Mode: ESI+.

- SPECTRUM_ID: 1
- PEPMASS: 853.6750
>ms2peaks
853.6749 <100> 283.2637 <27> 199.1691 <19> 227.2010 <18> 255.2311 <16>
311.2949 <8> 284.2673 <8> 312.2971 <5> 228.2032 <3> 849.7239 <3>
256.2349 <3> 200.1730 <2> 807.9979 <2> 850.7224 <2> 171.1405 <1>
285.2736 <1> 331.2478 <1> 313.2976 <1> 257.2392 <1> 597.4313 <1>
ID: [M+Na]+ of C48H94O10; probably CCCCCCCCCCCCCCCCCC(=O)OCCOCCOCCOCCOCCOCCOCCOC(=O)CCCCCCCCCCCCCCC or a near isomer. Another ion of the same compound would help confirm this. Eluted at 465 s.
Peaks:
  853.6749 precursor
  311.2949 C20H39O2+
  283.2637 C18H35O2+
  255.2311 C16H31O2+
  227.2010 C14H27O2+
  199.1691 C12H23O2+

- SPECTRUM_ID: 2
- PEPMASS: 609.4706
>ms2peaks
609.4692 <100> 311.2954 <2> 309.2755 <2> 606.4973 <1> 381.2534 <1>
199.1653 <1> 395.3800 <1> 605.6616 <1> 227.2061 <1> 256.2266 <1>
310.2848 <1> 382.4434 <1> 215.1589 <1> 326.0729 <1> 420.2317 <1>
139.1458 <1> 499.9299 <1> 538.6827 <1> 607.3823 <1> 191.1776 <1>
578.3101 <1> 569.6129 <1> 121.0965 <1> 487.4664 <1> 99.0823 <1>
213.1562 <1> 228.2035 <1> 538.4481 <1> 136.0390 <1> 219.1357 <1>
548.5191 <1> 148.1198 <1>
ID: Best ion formula, uncertain: C34H66NaO7+. Another ion of the same compound would help confirm this. Eluted at 517 s.

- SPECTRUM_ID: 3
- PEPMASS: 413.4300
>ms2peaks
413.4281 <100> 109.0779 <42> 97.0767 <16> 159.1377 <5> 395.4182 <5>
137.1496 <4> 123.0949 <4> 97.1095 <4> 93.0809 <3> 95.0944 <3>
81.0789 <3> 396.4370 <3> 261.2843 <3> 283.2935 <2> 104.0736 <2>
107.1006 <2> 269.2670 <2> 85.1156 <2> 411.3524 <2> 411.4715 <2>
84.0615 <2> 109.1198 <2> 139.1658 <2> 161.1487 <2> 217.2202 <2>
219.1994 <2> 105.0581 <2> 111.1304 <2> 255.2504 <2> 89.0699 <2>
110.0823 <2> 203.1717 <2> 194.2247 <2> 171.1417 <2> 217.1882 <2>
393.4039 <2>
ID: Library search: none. No confident formula. Neutral losses: H2O to 395.4182. By mass alone: 159.1377 C9H19O2+. Eluted at 558 s.

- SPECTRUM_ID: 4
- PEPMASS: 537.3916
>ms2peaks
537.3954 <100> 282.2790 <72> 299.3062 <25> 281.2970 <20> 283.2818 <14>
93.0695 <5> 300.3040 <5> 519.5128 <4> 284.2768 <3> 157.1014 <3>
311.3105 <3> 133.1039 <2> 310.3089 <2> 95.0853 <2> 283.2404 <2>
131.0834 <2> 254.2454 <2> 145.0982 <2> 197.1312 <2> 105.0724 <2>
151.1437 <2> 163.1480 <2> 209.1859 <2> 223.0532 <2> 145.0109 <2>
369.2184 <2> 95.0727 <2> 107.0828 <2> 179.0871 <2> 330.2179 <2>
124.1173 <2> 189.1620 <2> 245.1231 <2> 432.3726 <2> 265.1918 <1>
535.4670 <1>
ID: Best ion formula, uncertain: C35H53O4+. This scan alone may not settle the call. Eluted at 562 s.

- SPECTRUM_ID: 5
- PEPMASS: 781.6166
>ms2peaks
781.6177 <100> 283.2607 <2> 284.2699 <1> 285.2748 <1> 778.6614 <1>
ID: Best ion formula, uncertain: C44H86NaO9+. Eluted at 585 s.
Structure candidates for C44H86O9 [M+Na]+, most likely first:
  CCCCCCCCCCCCCCCC(=O)OCCOCCOCCOCCOCCOCCOC(=O)CCCCCCCCCCCCCCC (30%)
  something else (70%)
Peaks:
  781.6177 precursor
  283.2607 C18H35O2+

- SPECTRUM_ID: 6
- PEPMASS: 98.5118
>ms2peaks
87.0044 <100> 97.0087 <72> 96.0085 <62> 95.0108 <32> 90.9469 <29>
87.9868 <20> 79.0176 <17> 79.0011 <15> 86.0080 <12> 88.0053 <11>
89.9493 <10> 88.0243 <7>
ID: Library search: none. No confident formula. Eluted at 618 s.

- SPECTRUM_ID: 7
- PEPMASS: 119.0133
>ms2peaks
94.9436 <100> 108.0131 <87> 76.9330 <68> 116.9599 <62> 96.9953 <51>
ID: Likely inorganic or metal-containing ion. Eluted at 758 s.

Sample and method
Source: Homo sapiens
Instrument: maXis
Sample: material: feces (swab extract); extract: 90% ethanol-water
Data set: AMG Veg 500 09222016
